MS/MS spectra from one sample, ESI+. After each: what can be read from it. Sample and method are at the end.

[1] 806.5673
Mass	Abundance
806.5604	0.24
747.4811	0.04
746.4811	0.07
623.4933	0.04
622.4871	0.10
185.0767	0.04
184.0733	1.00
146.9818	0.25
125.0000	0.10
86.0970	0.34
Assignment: Likely the lipid PC 38:6 (C46H80NO8P, [M+H]+). Eluted at 437 s.
Assigned peaks: 86.0970 C5H12N+ | 125.0000 C2H6O4P+ | 622.4871 C40H64NO4+

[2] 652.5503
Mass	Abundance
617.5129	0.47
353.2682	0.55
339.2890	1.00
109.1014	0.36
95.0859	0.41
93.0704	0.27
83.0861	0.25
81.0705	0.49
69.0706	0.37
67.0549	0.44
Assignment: Tentative composition C39H74NO6+. Eluted at 451 s.
Assigned peaks: 67.0549 C5H7+ | 69.0706 C5H9+ | 81.0705 C6H9+ | 83.0861 C6H11+ | 93.0704 C7H9+ | 95.0859 C7H11+ | 109.1014 C8H13+ | 339.2890 C21H39O3+ | 353.2682 C21H37O4+ | 617.5129 C39H69O5+

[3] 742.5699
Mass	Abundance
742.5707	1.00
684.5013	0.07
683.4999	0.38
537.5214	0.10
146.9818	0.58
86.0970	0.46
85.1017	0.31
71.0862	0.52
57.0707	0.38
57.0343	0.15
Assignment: C40H82NNaO7P+; most likely C40H82NO7P as [M+Na]+. No structure assigned. Class: Glycerophospholipids. Eluted at 585 s.
Assigned peaks: 57.0343 C3H5O+ | 57.0707 C4H9+ | 71.0862 C5H11+ | 85.1017 C6H13+ | 86.0970 C5H12N+ | 146.9818 C2H5NaO4P+ | 683.4999 C37H73NaO7P+ | 742.5707 precursor

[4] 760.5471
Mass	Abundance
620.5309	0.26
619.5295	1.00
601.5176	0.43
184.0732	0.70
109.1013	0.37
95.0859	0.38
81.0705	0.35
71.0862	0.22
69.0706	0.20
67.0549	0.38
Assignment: Tentative composition C41H79NO9P+. Class: Glycerophospholipids. Eluted at 399 s.
Assigned peaks: 67.0549 C5H7+ | 69.0706 C5H9+ | 71.0862 C5H11+ | 81.0705 C6H9+ | 95.0859 C7H11+ | 109.1013 C8H13+ | 601.5176 C39H69O4+ | 619.5295 C39H71O5+

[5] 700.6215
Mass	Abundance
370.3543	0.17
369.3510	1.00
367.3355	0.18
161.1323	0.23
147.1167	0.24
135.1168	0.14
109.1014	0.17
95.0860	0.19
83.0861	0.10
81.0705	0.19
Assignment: C45H82NO4+; most likely C45H78O4 as [M+NH4]+. No structure assigned. Eluted at 659 s.
Assigned peaks: 81.0705 C6H9+ | 83.0861 C6H11+ | 95.0860 C7H11+ | 109.1014 C8H13+ | 135.1168 C10H15+ | 147.1167 C11H15+ | 161.1323 C12H17+ | 367.3355 C27H43+ | 369.3510 C27H45+

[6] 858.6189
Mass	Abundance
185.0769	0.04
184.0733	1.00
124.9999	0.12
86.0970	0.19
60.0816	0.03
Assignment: Tentative composition C47H89NO10P+. Eluted at 321 s.
Assigned peaks: 86.0970 C5H12N+ | 124.9999 C2H6O4P+

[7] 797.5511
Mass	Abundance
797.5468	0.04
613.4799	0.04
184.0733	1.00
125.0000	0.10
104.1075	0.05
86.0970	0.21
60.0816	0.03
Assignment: Tentative composition C42H80NNaO9P+. The selected precursor is its M+1 isotope peak. Eluted at 297 s.

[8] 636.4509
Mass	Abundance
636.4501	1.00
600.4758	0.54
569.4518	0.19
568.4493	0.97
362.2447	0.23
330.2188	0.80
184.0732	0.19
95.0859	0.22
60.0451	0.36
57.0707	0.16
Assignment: Tentative composition C35H68Cl2NO4+. Eluted at 406 s.
Assigned peaks: 57.0707 C4H9+ | 60.0451 C2H6NO+ | 95.0859 C7H11+ | 330.2188 C18H33ClNO2+ | 362.2447 C19H37ClNO3+ | 568.4493 C34H63ClNO3+ | 600.4758 C35H67ClNO4+ | 636.4501 precursor

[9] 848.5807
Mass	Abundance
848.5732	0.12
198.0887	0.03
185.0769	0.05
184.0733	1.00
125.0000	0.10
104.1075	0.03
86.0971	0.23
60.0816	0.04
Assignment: Likely the lipid PC 40:7;O (C48H82NO9P, [M+H]+). This scan alone may not settle the call. Eluted at 299 s.
Assigned peaks: 86.0971 C5H12N+ | 125.0000 C2H6O4P+ | 848.5732 precursor

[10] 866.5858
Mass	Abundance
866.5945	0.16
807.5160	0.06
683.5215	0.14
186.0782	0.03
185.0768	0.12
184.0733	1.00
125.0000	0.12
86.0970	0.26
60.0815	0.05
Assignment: Tentatively the lipid PC 40:6;O2 (C48H84NO10P, [M+H]+). Eluted at 320 s.
Assigned peaks: 60.0815 C3H10N+ | 86.0970 C5H12N+ | 125.0000 C2H6O4P+ | 807.5160 C45H76O10P+ | 866.5945 precursor

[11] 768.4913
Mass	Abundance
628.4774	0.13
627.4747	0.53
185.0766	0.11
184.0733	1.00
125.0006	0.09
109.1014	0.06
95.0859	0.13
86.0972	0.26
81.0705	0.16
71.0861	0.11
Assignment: Neutral losses: C2H8NO4P to 627.4747. Fragments with one fitting formula: 109.1014 C8H13+, 95.0859 C7H11+, 86.0972 C5H12N+, 81.0705 C6H9+, 71.0861 C5H11+. No confident formula. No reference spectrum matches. Eluted at 296 s.

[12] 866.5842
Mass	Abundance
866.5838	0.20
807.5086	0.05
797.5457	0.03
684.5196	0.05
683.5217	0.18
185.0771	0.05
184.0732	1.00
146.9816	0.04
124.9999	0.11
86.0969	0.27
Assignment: Tentatively the lipid PC 40:6;O2 (C48H84NO10P, [M+H]+). Eluted at 293 s.
Assigned peaks: 86.0969 C5H12N+ | 124.9999 C2H6O4P+ | 866.5838 precursor

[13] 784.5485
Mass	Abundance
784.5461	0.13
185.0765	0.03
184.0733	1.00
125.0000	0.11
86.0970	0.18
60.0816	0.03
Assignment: Tentative composition C43H79NO9P+. Eluted at 277 s.
Assigned peaks: 86.0970 C5H12N+ | 125.0000 C2H6O4P+ | 784.5461 precursor

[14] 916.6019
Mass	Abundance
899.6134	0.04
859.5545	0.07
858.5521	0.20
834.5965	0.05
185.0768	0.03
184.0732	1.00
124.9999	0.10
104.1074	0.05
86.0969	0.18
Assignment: Tentative composition C52H87NO10P+. Eluted at 586 s.
Assigned peaks: 86.0969 C5H12N+ | 104.1074 C5H14NO+ | 124.9999 C2H6O4P+

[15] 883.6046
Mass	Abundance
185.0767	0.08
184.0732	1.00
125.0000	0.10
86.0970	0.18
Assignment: Tentative composition C45H89NO13P+. The selected precursor is its M+1 isotope peak. Eluted at 570 s.

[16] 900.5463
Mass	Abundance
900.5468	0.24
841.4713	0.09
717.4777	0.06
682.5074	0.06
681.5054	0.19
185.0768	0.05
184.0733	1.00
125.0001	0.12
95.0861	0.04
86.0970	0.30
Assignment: Tentative composition C52H80NNaO8P+. This ion alone may not settle the call. Eluted at 300 s.
Assigned peaks: 86.0970 C5H12N+ | 95.0861 C7H11+ | 900.5468 precursor

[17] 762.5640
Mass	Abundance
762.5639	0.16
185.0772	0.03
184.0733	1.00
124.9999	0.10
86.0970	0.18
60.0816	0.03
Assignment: Tentatively the lipid PC 33:1;O (C41H81NO9P, [M]+). Eluted at 310 s.
Assigned peaks: 86.0970 C5H12N+ | 124.9999 C2H6O4P+ | 762.5639 precursor

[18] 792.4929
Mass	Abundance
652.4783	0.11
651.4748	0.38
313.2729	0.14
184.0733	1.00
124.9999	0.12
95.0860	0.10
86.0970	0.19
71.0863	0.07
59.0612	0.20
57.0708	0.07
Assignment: Neutral losses: C2H8NO4P to 651.4748. Fragments with one fitting formula: 95.0860 C7H11+, 86.0970 C5H12N+, 71.0863 C5H11+, 59.0612 C2H7N2+, 57.0708 C4H9+. No confident formula. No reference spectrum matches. Eluted at 291 s.

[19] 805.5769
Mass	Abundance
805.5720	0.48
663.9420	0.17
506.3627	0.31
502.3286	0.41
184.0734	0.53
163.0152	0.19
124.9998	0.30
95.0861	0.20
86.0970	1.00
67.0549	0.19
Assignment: Fragments with one fitting formula: 95.0861 C7H11+, 86.0970 C5H12N+, 67.0549 C5H7+. No confident formula. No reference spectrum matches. Eluted at 559 s.

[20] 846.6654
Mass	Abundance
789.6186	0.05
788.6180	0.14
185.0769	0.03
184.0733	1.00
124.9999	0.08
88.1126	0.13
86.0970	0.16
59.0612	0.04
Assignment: Fragments with one fitting formula: 88.1126 C5H14N+, 86.0970 C5H12N+. No confident formula. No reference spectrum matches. Eluted at 634 s.

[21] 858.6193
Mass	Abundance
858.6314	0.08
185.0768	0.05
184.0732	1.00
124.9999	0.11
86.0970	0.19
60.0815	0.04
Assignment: Tentative composition C47H89NO10P+. Eluted at 407 s.
Assigned peaks: 86.0970 C5H12N+ | 124.9999 C2H6O4P+ | 858.6314 precursor

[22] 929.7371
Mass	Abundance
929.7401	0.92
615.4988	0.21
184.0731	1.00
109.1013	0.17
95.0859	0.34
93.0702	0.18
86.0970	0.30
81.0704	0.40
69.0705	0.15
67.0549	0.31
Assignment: Fragments with one fitting formula: 109.1013 C8H13+, 95.0859 C7H11+, 93.0702 C7H9+, 86.0970 C5H12N+, 81.0704 C6H9+, 69.0705 C5H9+, 67.0549 C5H7+. No confident formula. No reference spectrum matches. Eluted at 656 s.

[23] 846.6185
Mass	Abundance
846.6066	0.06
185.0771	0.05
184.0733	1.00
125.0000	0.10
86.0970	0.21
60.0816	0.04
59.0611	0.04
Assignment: Likely the lipid PS 40:1 (C46H88NO10P, [M+H]+). Eluted at 283 s.
Assigned peaks: 86.0970 C5H12N+ | 125.0000 C2H6O4P+

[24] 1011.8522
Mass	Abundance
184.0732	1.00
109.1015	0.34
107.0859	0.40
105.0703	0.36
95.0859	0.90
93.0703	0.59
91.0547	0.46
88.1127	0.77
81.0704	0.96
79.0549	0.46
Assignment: Fragments with one fitting formula: 109.1015 C8H13+, 107.0859 C8H11+, 105.0703 C8H9+, 95.0859 C7H11+, 93.0703 C7H9+, 91.0547 C7H7+, 88.1127 C5H14N+, 81.0704 C6H9+, 79.0549 C6H7+. No confident formula. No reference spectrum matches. Eluted at 656 s.

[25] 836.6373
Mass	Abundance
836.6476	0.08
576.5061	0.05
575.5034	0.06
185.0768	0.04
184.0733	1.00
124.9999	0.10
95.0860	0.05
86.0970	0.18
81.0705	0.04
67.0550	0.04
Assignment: Fragments with one fitting formula: 95.0860 C7H11+, 86.0970 C5H12N+. No confident formula. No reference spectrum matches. Eluted at 368 s.

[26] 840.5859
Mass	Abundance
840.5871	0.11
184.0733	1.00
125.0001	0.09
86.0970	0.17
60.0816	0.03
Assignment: Tentative composition C48H84NNaO7P+. Class: Glycerophospholipids. This ion alone may not settle the call. Eluted at 473 s.
Assigned peaks: 86.0970 C5H12N+ | 840.5871 precursor

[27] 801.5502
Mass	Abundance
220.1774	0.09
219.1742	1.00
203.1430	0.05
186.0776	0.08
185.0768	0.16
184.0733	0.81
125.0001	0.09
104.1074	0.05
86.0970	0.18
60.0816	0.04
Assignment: Fragments with one fitting formula: 104.1074 C5H14NO+, 86.0970 C5H12N+. No confident formula. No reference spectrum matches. Eluted at 290 s.

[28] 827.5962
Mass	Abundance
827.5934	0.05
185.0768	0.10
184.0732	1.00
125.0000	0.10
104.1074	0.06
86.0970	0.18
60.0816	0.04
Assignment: Tentatively the lipid PC 38:4;O (C46H84NO9P, [M+H]+). The selected precursor is its M+1 isotope peak. Eluted at 343 s.

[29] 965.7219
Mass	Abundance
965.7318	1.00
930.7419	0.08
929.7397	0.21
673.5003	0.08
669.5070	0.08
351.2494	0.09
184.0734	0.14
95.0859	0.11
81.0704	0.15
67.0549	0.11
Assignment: Fragments with one fitting formula: 95.0859 C7H11+, 81.0704 C6H9+, 67.0549 C5H7+. No confident formula. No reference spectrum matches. Eluted at 642 s.

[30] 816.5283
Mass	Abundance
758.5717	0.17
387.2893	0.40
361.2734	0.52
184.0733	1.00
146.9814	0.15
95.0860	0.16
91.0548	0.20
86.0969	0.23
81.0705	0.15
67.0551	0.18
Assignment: Fragments with one fitting formula: 95.0860 C7H11+, 91.0548 C7H7+, 86.0969 C5H12N+, 81.0705 C6H9+, 67.0551 C5H7+. No confident formula. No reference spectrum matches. Eluted at 500 s.

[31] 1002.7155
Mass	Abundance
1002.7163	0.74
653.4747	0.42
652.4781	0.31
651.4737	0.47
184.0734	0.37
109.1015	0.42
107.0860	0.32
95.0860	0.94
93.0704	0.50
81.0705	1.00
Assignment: Fragments with one fitting formula: 109.1015 C8H13+, 107.0860 C8H11+, 95.0860 C7H11+, 93.0704 C7H9+, 81.0705 C6H9+. No confident formula. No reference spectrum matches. Eluted at 640 s.

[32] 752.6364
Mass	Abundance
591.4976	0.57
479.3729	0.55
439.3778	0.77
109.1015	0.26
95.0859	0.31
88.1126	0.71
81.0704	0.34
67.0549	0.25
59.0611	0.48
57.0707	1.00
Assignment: Fragments with one fitting formula: 109.1015 C8H13+, 95.0859 C7H11+, 88.1126 C5H14N+, 81.0704 C6H9+, 67.0549 C5H7+, 59.0611 C2H7N2+, 57.0707 C4H9+. No confident formula. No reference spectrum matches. Eluted at 659 s.

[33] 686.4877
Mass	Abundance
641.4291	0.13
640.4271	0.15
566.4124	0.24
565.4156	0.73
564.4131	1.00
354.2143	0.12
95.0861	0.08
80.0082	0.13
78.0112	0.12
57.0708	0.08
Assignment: Fragments with one fitting formula: 95.0861 C7H11+, 57.0708 C4H9+. No confident formula. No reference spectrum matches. Eluted at 507 s.

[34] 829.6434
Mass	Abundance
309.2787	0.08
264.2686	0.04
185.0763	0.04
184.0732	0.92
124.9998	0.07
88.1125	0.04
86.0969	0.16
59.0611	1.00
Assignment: Tentative composition C46H90N2O8P+. This ion alone may not settle the call. Eluted at 643 s.
Assigned peaks: 59.0611 C2H7N2+ | 86.0969 C5H12N+ | 88.1125 C5H14N+ | 124.9998 C2H6O4P+ | 309.2787 C20H37O2+

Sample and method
Source: Homo sapiens
Study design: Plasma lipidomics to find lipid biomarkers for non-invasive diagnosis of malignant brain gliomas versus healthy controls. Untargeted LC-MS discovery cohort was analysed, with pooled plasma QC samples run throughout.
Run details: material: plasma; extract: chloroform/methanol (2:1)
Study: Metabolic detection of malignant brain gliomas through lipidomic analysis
